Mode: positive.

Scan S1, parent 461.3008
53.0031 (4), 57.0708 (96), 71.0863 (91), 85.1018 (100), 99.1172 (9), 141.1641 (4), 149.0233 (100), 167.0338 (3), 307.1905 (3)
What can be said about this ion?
Fragments with one fitting formula: 99.1172 C7H15+, 85.1018 C6H13+, 71.0863 C5H11+. Formula: undetermined. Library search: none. RT 35.7 min.

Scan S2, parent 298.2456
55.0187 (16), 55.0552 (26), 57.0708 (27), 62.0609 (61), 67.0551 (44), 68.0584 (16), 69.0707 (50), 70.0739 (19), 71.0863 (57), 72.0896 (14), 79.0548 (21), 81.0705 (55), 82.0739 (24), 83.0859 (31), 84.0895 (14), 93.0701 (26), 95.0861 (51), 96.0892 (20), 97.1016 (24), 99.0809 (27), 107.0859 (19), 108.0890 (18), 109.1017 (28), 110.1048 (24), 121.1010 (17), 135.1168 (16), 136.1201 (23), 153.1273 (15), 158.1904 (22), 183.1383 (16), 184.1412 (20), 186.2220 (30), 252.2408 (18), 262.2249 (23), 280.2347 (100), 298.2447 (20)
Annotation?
Likely formula C18H32O3 ([M+H]+, ion C18H33O3+). What was isolated is the M+1 isotope of that ion. (p = 0.76). RT 36.0 min.

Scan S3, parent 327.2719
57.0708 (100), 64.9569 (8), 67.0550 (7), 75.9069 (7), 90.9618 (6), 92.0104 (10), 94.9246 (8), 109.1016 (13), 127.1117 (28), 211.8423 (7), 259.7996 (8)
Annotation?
Fragments with one fitting formula: 127.1117 C8H15O+, 109.1016 C8H13+, 67.0550 C5H7+. Formula: undetermined. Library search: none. RT 37.2 min.

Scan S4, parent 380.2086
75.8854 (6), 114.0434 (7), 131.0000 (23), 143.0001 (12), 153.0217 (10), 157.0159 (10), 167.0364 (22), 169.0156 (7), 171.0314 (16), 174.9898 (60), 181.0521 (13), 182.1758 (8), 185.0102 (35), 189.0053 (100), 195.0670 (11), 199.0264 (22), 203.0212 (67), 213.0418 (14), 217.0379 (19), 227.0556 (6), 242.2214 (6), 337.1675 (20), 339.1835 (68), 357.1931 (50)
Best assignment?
Likely metal adduct ion. (p = 0.57). RT 45.0 min.

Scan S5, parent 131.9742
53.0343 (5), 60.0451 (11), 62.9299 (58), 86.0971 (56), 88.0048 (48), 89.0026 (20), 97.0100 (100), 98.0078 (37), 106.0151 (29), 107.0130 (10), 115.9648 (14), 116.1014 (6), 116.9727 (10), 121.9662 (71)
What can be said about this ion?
Formula: undetermined. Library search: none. RT 46.9 min.

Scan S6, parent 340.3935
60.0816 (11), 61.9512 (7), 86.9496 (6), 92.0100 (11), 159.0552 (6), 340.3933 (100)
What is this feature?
Tentative composition C23H50N+. RT 49.1 min.

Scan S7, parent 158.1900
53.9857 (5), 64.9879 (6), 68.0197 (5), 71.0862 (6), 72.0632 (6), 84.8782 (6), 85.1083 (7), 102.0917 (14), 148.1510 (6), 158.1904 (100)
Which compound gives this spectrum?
Tentative composition C10H24N+. RT 54.2 min.

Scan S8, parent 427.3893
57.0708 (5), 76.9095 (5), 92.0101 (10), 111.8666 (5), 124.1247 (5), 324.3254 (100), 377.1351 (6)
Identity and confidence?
Tentative composition C25H51N2O3+. A better scan would help confirm this. RT 54.6 min.

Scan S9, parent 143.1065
52.0825 (5), 55.0188 (8, C3H3O+ loss of C5H12O), 55.0552 (76, C4H7+ loss of C4H8O2), 67.0551 (7, C5H7+ loss of C3H8O2), 69.0344 (9, C4H5O+ loss of C4H10O), 69.0706 (17, C5H9+ loss of C3H6O2), 81.0705 (11, C6H9+ loss of C2H6O2), 83.0862 (56, C6H11+ loss of C2H4O2), 92.9299 (7), 97.1017 (100, C7H13+ loss of CH2O2), 107.0857 (10, C8H11+ loss of 2 H2O), 125.0960 (33, C8H13O+ loss of H2O)
Which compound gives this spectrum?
[M+H]+ of C8H14O2; a weak lead is gamma-Octanolactone, CCCCC1CCC(=O)O1 or something close to it. (p = 0.67). RT 54.9 min.
Possible structures for C8H14O2 [M+H]+ (probability): gamma-Octanolactone, CCCCC1CCC(=O)O1 (0.49); CCCC1CCCC(=O)O1 (0.17); none of these (0.34)

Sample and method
Mass spectrometer: Q Exactive
Method: iterative inclusion list acquisition
Material: sewage sludge
Project: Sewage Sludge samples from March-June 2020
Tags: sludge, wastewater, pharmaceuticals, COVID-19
